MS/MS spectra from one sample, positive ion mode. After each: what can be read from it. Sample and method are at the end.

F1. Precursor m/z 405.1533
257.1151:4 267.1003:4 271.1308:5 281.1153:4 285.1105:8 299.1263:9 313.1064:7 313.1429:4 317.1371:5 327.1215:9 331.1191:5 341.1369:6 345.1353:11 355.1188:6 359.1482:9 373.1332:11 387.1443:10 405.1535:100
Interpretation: Ion formula probably C21H25O8+. (p = 0.60). RT 306 s.
Peak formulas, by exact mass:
405.1535 precursor
359.1482 C20H23O6+ loss of CH2O2
341.1369 C20H21O5+ loss of CH2O2 + H2O
327.1215 C19H19O5+ loss of C2H6O3
317.1371 C18H21O5+ loss of C3H4O3
313.1429 C19H21O4+ loss of C2H4O4
313.1064 C18H17O5+ loss of C3H8O3
299.1263 C18H19O4+
285.1105 C17H17O4+
281.1153 C18H17O3+
271.1308 C17H19O3+
267.1003 C17H15O3+
257.1151 C16H17O3+

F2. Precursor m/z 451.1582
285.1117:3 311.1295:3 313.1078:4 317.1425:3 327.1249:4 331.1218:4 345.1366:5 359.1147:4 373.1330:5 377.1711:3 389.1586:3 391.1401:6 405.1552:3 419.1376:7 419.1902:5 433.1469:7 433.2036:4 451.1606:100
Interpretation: Ion formula C22H27O10+; adduct and structure open. This scan alone may not settle the call. RT 300 s.

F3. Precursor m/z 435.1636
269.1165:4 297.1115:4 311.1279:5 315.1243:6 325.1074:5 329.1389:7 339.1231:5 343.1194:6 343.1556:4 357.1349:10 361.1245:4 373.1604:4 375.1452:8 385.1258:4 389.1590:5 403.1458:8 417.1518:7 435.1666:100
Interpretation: Precursor loses H2O to 417.1518. RT 323 s.

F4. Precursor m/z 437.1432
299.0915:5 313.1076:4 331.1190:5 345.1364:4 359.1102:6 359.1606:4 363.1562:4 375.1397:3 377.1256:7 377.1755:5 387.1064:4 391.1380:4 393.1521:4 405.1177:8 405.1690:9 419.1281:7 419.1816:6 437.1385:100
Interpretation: Precursor loses CO2 to 393.1521, CH2O2 to 391.1380. RT 282 s.

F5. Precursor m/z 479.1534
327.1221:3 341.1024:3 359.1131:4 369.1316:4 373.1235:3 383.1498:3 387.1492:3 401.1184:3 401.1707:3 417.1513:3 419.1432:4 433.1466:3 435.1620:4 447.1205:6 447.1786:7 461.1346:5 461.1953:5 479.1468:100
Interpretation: Precursor loses CO2 to 435.1620, CH2O2 to 433.1466. RT 298 s.

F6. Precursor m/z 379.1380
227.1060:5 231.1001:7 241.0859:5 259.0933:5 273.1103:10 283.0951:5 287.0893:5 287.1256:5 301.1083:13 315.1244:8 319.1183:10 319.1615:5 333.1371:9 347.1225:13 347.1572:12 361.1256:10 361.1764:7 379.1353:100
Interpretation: Ion formula C19H23O8+; adduct and structure open. This scan alone may not settle the call. RT 286 s.

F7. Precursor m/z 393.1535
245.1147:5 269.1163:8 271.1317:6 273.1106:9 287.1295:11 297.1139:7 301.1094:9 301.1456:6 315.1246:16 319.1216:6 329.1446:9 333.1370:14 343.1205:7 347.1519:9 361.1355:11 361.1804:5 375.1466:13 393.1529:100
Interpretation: Ion formula C20H25O8+; adduct and structure open. This scan alone may not settle the call. RT 322 s.

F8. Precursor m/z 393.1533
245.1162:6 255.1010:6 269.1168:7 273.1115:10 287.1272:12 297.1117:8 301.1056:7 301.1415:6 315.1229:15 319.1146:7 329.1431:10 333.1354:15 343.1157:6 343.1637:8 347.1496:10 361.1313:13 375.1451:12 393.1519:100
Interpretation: Ion formula probably C20H25O8+. (p = 0.58). RT 324 s.
Peak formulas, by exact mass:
393.1519 precursor
343.1157 C19H19O6+ loss of CH6O2
301.1415 C18H21O4+ loss of C2H4O4
301.1056 C17H17O5+ loss of C3H8O3
297.1117 C18H17O4+ loss of C2H8O4
287.1272 C17H19O4+
273.1115 C16H17O4+
269.1168 C17H17O3+
255.1010 C16H15O3+
245.1162 C15H17O3+

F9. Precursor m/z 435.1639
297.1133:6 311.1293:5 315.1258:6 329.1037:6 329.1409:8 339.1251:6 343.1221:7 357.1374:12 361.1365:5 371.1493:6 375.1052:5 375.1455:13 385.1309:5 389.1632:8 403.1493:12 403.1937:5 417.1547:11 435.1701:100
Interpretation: Unassigned. RT 296 s.

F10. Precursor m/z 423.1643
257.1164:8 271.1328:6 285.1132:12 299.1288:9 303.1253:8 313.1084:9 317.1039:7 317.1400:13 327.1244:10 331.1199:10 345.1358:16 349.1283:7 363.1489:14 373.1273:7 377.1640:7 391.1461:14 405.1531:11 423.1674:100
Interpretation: Precursor loses H2O to 405.1531. RT 322 s.

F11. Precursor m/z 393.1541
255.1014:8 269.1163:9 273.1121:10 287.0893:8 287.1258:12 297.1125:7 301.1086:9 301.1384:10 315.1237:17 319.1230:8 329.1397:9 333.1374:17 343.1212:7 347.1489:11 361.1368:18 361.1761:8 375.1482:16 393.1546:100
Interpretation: Ion formula C20H25O8+; adduct and structure open. This scan alone may not settle the call. RT 291 s.

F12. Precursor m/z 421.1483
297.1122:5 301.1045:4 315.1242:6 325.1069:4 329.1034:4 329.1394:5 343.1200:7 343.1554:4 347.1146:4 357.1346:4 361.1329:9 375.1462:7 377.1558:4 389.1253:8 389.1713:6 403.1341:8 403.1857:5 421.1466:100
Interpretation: Ion formula C21H25O9+; adduct and structure open. This scan alone may not settle the call. RT 301 s.

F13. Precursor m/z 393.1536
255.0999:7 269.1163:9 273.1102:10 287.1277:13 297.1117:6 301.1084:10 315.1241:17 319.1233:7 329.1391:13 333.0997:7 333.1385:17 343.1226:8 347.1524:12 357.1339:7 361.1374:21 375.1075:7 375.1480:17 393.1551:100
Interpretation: Ion formula C20H25O8+; adduct and structure open. This scan alone may not settle the call. RT 284 s.

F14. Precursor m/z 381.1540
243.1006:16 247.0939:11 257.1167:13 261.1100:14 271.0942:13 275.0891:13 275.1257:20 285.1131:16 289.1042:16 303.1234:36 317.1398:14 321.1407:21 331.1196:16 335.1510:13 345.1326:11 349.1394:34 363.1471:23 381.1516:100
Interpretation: Ion C19H25O8+, likely [M+H]+ of C19H24O8; structure open. RT 302 s.

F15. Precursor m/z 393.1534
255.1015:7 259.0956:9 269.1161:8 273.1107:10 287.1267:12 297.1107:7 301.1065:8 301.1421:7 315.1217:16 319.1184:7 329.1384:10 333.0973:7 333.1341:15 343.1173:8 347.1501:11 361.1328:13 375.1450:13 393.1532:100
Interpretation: Ion C20H25O8+, likely [M+H]+ of C20H24O8; structure open. (p = 0.83). RT 312 s.
Peak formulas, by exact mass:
393.1532 precursor
343.1173 C19H19O6+ loss of CH6O2
329.1384 C19H21O5+ loss of CH2O2 + H2O
315.1217 C18H19O5+ loss of C2H6O3
301.1421 C18H21O4+ loss of C2H4O4
301.1065 C17H17O5+ loss of C3H8O3
297.1107 C18H17O4+ loss of C2H8O4
287.1267 C17H19O4+
273.1107 C16H17O4+
269.1161 C17H17O3+
259.0956 C15H15O4+
255.1015 C16H15O3+

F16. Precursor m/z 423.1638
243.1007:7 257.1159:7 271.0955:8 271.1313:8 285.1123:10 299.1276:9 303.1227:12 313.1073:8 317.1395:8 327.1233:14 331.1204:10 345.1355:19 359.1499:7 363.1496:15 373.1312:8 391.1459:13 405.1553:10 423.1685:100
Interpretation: Precursor loses C6H12O6 to 243.1007. RT 310 s.

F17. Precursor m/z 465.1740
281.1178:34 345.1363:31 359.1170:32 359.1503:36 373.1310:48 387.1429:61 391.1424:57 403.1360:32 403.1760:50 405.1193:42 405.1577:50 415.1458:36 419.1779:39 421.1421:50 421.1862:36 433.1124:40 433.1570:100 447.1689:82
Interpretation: Ion formula C23H29O10+; adduct and structure open. This scan alone may not settle the call. RT 304 s.

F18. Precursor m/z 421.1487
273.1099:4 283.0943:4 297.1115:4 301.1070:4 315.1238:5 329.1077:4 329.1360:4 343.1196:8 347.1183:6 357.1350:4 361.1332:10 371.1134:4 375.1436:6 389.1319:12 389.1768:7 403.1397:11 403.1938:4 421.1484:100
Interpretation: Ion formula C21H25O9+; adduct and structure open. RT 282 s.

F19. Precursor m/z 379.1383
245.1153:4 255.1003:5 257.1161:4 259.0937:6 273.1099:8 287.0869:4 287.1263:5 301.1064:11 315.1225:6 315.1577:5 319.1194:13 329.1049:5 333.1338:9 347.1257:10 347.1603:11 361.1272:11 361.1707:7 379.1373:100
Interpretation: Ion C19H23O8+, likely [M+H]+ of C19H22O8; structure open. RT 288 s.

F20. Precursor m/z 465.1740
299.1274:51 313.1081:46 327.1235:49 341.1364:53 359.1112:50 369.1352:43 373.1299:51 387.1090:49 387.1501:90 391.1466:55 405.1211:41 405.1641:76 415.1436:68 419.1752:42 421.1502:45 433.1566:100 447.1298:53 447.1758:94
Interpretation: Ion formula C23H29O10+; adduct and structure open. This scan alone may not settle the call. RT 291 s.

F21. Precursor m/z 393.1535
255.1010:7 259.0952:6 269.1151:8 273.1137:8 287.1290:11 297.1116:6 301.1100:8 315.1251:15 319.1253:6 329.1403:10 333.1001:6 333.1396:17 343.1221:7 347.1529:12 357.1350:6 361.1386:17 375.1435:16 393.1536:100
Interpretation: Ion formula probably C20H25O8+. This scan alone may not settle the call. RT 292 s.

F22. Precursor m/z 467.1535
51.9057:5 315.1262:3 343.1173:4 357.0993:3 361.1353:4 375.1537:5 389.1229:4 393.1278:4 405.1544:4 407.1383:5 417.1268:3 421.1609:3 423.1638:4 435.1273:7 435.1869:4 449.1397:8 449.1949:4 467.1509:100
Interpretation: Ion formula probably C22H27O11+. This scan alone may not settle the call. RT 279 s.

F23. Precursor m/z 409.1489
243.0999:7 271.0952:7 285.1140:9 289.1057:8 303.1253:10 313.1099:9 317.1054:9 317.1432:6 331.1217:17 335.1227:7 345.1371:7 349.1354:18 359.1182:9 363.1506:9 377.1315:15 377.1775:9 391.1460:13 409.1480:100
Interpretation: Ion formula C20H25O9+; adduct and structure open. This scan alone may not settle the call. RT 283 s.

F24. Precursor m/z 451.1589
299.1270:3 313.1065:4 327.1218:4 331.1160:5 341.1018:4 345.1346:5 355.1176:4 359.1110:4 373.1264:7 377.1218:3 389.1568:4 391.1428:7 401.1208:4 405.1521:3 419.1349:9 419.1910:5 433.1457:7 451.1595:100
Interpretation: Ion C22H27O10+, likely [M+H]+ of C22H26O10; structure open. (p = 0.88). RT 302 s.
Peak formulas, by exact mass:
451.1595 precursor
433.1457 C22H25O9+ loss of H2O
405.1521 C21H25O8+ loss of CH2O2
401.1208 C21H21O8+ loss of CH6O2
389.1568 C21H25O7+ loss of CH2O3
377.1218 C19H21O8+ loss of C3H6O2
373.1264 C20H21O7+ loss of C2H6O3
359.1110 C19H19O7+ loss of C3H8O3
355.1176 C20H19O6+ loss of C2H8O4
341.1018 C19H17O6+
331.1160 C18H19O6+
327.1218 C19H19O5+
313.1065 C18H17O5+
299.1270 C18H19O4+
Chance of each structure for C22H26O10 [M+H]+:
CC(=O)OC1C(C(C)(C)C)C23C(OC(=O)C2O)OC24C(=O)OC1C23CC1OC(=O)C(C)C14 0.15
CC(=O)OC1C(=O)OC2OC34C(=O)OC5CC(C(C)(C)C)C21C53CC1OC(=O)C(C)C14O 0.07
CC(=O)OC1C2OC(=O)C(C)C2C23OC4OC(=O)C(O)C45C(C(C)(C)C)CC(OC2=O)C135 0.04
COC(=O)C(C)C1OC(=O)C=C2C1C(O)C1OC(=O)C3(C)C(OC(C)=O)C4OC4C2(C)C13 (in silico) 0.03
something else 0.71

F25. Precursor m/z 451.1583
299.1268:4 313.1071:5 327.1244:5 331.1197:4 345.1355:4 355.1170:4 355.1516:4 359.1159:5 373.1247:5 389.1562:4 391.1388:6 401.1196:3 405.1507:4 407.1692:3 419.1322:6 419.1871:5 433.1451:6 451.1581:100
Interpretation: Ion formula probably C22H27O10+. RT 311 s.

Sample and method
Source given for the study: environmental samples
MS platform: Q Exactive
This injection: material: deep seawater dissolved organic matter; setting: Eastern Tropical North Pacific, deep water (>500 m)
Title: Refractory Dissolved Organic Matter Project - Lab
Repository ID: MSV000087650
